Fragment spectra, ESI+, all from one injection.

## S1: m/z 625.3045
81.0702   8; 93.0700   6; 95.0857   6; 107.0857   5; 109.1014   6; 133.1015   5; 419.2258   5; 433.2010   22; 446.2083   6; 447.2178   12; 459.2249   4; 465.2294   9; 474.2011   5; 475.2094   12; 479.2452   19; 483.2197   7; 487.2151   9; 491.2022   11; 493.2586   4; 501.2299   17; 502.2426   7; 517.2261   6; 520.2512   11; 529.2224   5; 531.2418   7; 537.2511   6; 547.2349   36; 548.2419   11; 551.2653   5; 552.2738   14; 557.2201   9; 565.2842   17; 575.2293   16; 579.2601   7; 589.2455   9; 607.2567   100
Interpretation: Neutral losses: C2H4O2 to 565.2842, C6H10O4 to 479.2452. Fragments with one fitting formula: 133.1015 C10H13+, 109.1014 C8H13+, 95.0857 C7H11+, 93.0700 C7H9+, 81.0702 C6H9+. No formula scored well. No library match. RT = 841 s

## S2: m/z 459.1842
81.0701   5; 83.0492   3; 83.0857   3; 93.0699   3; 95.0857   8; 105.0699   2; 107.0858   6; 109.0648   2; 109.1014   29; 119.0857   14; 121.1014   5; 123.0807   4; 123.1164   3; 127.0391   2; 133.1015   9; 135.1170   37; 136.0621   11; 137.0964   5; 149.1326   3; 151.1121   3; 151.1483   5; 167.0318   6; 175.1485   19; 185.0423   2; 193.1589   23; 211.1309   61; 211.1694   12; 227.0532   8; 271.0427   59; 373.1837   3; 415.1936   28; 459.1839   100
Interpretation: Ion formula probably C19H32NaO11+. Estimated probability 0.57. RT = 633 s.
Fragment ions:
- 81.0701: C6H9+
- 83.0492: C5H7O+
- 83.0857: C6H11+
- 93.0699: C7H9+
- 95.0857: C7H11+
- 107.0858: C8H11+
- 109.1014: C8H13+
- 119.0857: C9H11+
- 121.1014: C9H13+
- 123.0807: C8H11O+
- 123.1164: C9H15+
- 133.1015: C10H13+
- 135.1170: C10H15+
- 137.0964: C9H13O+
- 149.1326: C11H17+
- 151.1121: C10H15O+
- 151.1483: C11H19+
- 167.0318: C6H8NaO4+
- 175.1485: C13H19+
- 193.1589: C13H21O+
- 211.1309: C10H20NaO3+
- 211.1694: C13H23O2+
- 227.0532: C8H12NaO6+
- 271.0427: C9H12NaO8+
- 373.1837: C16H30NaO8+ (loss of C3H2O3)
- 415.1936: C18H32NaO9+ (loss of CO2)
- 459.1839: C19H32NaO11+ precursor

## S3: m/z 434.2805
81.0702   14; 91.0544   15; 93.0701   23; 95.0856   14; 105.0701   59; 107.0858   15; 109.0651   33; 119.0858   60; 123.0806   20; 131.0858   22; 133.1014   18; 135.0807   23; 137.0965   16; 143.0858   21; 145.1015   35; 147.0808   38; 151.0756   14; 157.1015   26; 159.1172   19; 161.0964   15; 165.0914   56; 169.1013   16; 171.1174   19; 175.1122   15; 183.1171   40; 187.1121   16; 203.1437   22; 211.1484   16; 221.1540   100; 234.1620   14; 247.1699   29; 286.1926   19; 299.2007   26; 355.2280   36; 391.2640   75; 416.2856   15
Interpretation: Tentative formulas, best first: C27H36N3O2+ 0.68. If right, neutral C27H35N3O2, [M+H]+. Assuming C27H36N3O2+: peaks explained: 299.2007 C20H27O2+, 286.1926 C17H24N3O+, 247.1699 C16H23O2+, 221.1540 C14H21O2+, 211.1484 C16H19+, 203.1437 C14H19O+, 187.1121 C13H15O+, 183.1171 C14H15+, 175.1122 C12H15O+, 171.1174 C13H15+, 169.1013 C13H13+, 165.0914 C10H13O2+, 161.0964 C11H13O+, 159.1172 C12H15+, 157.1015 C12H13+, 151.0756 C9H11O2+, 147.0808 C10H11O+, 145.1015 C11H13+, 143.0858 C11H11+, 137.0965 C9H13O+, 135.0807 C9H11O+, 133.1014 C10H13+, 131.0858 C10H11+, 123.0806 C8H11O+, 119.0858 C9H11+, 109.0651 C7H9O+, 107.0858 C8H11+, 105.0701 C8H9+, 95.0856 C7H11+, 93.0701 C7H9+, 91.0544 C7H7+, 81.0702 C6H9+. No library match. RT = 827 s

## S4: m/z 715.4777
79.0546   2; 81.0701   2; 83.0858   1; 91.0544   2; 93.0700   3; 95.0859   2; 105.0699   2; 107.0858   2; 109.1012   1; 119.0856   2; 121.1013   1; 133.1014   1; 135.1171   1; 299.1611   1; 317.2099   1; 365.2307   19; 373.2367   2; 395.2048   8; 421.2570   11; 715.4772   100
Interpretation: Ion formula probably C40H68NaO9+. A better scan would help confirm this. Estimated probability 0.62. RT = 782 s.
Fragment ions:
- 79.0546: C6H7+
- 81.0701: C6H9+
- 83.0858: C6H11+
- 91.0544: C7H7+
- 93.0700: C7H9+
- 95.0859: C7H11+
- 105.0699: C8H9+
- 107.0858: C8H11+
- 109.1012: C8H13+
- 119.0856: C9H11+
- 121.1013: C9H13+
- 133.1014: C10H13+
- 135.1171: C10H15+
- 299.1611: C17H24NaO3+
- 317.2099: C18H30NaO3+
- 365.2307: C19H34NaO5+
- 395.2048: C19H32NaO7+
- 421.2570: C22H38NaO6+
- 715.4772: C40H68NaO9+ precursor

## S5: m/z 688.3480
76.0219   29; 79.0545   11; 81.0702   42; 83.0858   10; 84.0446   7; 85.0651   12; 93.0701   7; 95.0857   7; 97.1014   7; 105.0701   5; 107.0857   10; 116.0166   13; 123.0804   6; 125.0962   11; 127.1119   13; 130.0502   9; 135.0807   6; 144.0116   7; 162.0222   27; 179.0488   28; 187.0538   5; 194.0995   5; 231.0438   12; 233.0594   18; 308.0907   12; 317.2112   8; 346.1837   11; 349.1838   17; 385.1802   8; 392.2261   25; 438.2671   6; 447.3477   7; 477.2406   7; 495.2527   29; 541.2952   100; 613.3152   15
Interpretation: Likely formula C32H53N3O11S ([M+H]+, ion C32H54N3O11S+). Class: Carboxylic acids and derivatives. Estimated probability 0.78. RT = 676 s.
Fragment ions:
- 76.0219: C2H6NS+
- 79.0545: C6H7+
- 81.0702: C6H9+
- 83.0858: C6H11+
- 84.0446: C4H6NO+
- 85.0651: C5H9O+
- 93.0701: C7H9+
- 95.0857: C7H11+
- 97.1014: C7H13+
- 105.0701: C8H9+
- 107.0857: C8H11+
- 116.0166: C4H6NOS+
- 123.0804: C8H11O+
- 125.0962: C8H13O+
- 127.1119: C8H15O+
- 130.0502: C5H8NO3+
- 135.0807: C9H11O+
- 144.0116: C5H6NO2S+
- 162.0222: C5H8NO3S+
- 194.0995: C11H16NS+
- 308.0907: C10H18N3O6S+
- 317.2112: C20H29O3+
- 349.1838: C20H29O3S+
- 385.1802: C18H29N2O5S+
- 392.2261: C22H34NO3S+
- 438.2671: C24H40NO4S+
- 447.3477: C28H47O4+
- 495.2527: C25H39N2O6S+
- 541.2952: C27H45N2O7S+
- 613.3152: C30H49N2O9S+ (loss of C2H5NO2)

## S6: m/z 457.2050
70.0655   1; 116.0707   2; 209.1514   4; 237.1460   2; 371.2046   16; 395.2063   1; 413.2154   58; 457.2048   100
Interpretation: Neutral losses: CO2 to 413.2154, C3H2O3 to 371.2046. No formula scored well. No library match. RT = 634 s

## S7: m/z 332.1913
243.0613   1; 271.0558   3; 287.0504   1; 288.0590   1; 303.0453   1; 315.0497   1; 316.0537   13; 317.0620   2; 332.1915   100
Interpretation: Ion formula probably C18H28NaO4+. What was isolated is the M+1 isotope of that ion. RT = 630 s

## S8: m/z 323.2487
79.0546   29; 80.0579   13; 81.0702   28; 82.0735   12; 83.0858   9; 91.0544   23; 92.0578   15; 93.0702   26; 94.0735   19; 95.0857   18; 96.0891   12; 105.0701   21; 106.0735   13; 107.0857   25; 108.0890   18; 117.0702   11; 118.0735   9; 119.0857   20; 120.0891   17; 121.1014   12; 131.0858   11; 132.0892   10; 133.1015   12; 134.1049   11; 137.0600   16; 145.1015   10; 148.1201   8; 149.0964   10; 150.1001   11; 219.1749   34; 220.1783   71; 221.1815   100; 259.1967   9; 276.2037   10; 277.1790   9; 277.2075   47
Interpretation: Neutral losses: C2H6O to 277.2075. Fragments with one fitting formula: 145.1015 C11H13+, 133.1015 C10H13+, 131.0858 C10H11+, 121.1014 C9H13+, 119.0857 C9H11+, 117.0702 C9H9+, 107.0857 C8H11+, 105.0701 C8H9+, 95.0857 C7H11+, 93.0702 C7H9+, 91.0544 C7H7+, 83.0858 C6H11+, 81.0702 C6H9+, 79.0546 C6H7+. No formula scored well. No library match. RT = 804 s

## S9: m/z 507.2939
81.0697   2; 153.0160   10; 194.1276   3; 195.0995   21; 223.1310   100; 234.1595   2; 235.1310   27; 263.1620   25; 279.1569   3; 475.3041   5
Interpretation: Tentative formulas, best first: C26H44NaO8+ 0.11. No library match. RT = 765 s

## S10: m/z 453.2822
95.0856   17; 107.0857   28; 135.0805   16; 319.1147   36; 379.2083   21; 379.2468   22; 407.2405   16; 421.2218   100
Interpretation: Neutral losses: C2H6O to 407.2405. Fragments with one fitting formula: 135.0805 C9H11O+, 107.0857 C8H11+, 95.0856 C7H11+. No formula scored well. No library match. RT = 651 s

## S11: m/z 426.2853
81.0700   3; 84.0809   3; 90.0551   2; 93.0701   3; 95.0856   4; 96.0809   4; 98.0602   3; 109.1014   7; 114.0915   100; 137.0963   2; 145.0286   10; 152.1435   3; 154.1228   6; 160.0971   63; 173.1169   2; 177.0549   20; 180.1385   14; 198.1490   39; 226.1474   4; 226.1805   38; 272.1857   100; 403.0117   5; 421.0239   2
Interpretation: Likely formula C23H39NO6 ([M+H]+, ion C23H40NO6+). A better scan would help confirm this. Estimated probability 0.74. RT = 601 s.
Fragment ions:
- 95.0856: C7H11+
- 96.0809: C6H10N+
- 109.1014: C8H13+
- 114.0915: C6H12NO+
- 145.0286: C9H5O2+
- 154.1228: C9H16NO+
- 160.0971: C7H14NO3+
- 177.0549: C10H9O3+
- 180.1385: C11H18NO+
- 198.1490: C11H20NO2+
- 226.1805: C13H24NO2+
- 272.1857: C14H26NO4+

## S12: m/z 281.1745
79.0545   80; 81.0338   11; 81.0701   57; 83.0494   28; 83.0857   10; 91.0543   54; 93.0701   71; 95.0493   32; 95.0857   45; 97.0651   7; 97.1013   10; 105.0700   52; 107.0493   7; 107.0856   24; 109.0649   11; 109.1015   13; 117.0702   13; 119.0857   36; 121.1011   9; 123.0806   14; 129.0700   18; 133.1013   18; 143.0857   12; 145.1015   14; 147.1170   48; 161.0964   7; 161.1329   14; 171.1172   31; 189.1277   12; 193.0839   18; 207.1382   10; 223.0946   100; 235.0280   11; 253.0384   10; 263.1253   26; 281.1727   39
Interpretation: Composition C16H25O4+; not identified further. Estimated probability 1.00. RT = 601 s.
Fragment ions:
- 79.0545: C6H7+
- 81.0338: C5H5O+
- 81.0701: C6H9+
- 83.0494: C5H7O+
- 83.0857: C6H11+
- 91.0543: C7H7+
- 93.0701: C7H9+
- 95.0493: C6H7O+
- 95.0857: C7H11+
- 97.0651: C6H9O+
- 97.1013: C7H13+
- 105.0700: C8H9+
- 107.0493: C7H7O+
- 107.0856: C8H11+
- 109.0649: C7H9O+
- 109.1015: C8H13+
- 117.0702: C9H9+
- 119.0857: C9H11+
- 121.1011: C9H13+
- 123.0806: C8H11O+
- 129.0700: C10H9+
- 133.1013: C10H13+
- 143.0857: C11H11+
- 145.1015: C11H13+
- 147.1170: C11H15+
- 161.0964: C11H13O+
- 161.1329: C12H17+
- 171.1172: C13H15+
- 189.1277: C13H17O+ (loss of C3H8O3)
- 207.1382: C13H19O2+ (loss of C3H6O2)
- 281.1727: C16H25O4+ precursor

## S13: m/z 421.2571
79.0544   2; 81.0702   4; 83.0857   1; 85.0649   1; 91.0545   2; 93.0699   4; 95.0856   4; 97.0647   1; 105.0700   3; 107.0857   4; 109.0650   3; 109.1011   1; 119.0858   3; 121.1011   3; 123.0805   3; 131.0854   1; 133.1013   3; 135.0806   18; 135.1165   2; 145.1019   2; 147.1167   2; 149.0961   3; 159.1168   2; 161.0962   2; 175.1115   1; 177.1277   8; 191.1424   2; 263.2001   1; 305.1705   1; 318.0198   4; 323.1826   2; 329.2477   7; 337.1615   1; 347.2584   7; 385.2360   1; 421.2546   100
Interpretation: Fragments with one fitting formula: 159.1168 C12H15+, 149.0961 C10H13O+, 147.1167 C11H15+, 145.1019 C11H13+, 135.1165 C10H15+, 135.0806 C9H11O+, 133.1013 C10H13+, 131.0854 C10H11+, 123.0805 C8H11O+, 121.1011 C9H13+, 119.0858 C9H11+, 109.1011 C8H13+, 109.0650 C7H9O+, 107.0857 C8H11+, 105.0700 C8H9+, 97.0647 C6H9O+, 95.0856 C7H11+, 93.0699 C7H9+, 91.0545 C7H7+, 85.0649 C5H9O+, 83.0857 C6H11+, 81.0702 C6H9+, 79.0544 C6H7+. Tentative formulas, best first: C24H37O6+ 0.15. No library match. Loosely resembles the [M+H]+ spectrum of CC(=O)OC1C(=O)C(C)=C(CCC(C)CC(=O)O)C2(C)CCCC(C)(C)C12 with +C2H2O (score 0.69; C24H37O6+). RT = 686 s

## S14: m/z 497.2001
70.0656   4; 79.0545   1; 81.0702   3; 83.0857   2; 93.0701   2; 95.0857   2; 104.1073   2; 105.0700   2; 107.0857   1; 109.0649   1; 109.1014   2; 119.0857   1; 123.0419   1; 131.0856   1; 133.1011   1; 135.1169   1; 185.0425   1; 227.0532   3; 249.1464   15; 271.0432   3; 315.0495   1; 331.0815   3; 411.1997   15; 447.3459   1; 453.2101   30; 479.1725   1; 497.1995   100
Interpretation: Neutral losses: CO2 to 453.2101, C3H2O3 to 411.1997. Fragments with one fitting formula: 109.1014 C8H13+, 105.0700 C8H9+, 104.1073 C5H14NO+, 95.0857 C7H11+, 93.0701 C7H9+, 83.0857 C6H11+, 81.0702 C6H9+, 70.0656 C4H8N+. No formula scored well. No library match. RT = 678 s

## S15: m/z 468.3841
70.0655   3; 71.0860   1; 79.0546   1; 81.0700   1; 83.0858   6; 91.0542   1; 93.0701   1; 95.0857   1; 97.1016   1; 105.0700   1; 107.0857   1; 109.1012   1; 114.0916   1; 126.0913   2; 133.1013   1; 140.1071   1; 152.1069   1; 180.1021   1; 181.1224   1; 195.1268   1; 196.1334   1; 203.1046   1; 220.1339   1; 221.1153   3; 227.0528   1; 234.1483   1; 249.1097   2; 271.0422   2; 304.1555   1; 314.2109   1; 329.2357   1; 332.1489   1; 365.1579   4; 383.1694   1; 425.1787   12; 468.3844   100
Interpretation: Fragments with one fitting formula: 152.1069 C9H14NO+, 140.1071 C8H14NO+, 133.1013 C10H13+, 126.0913 C7H12NO+, 114.0916 C6H12NO+, 109.1012 C8H13+, 107.0857 C8H11+, 105.0700 C8H9+, 97.1016 C7H13+, 95.0857 C7H11+, 93.0701 C7H9+, 91.0542 C7H7+, 83.0858 C6H11+, 81.0700 C6H9+, 79.0546 C6H7+, 70.0655 C4H8N+. No formula scored well. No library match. RT = 668 s

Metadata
Source given for the study: Solanum lycopersicum
MS platform: Q Exactive
Study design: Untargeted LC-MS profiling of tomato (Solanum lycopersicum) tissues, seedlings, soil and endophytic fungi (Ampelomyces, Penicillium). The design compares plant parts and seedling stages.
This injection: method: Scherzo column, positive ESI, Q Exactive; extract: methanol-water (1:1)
Dataset: Tomato Endophyte Positive Mode
Accession: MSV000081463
